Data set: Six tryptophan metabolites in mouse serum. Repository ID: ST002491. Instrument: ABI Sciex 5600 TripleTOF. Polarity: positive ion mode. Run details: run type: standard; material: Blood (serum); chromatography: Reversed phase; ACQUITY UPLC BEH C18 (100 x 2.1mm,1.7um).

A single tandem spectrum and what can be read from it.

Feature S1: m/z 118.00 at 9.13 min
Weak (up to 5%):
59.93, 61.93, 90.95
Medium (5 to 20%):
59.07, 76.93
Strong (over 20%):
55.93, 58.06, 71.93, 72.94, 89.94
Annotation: Likely inorganic or metal-containing ion. This scan alone may not settle the call. Estimated probability 0.78.
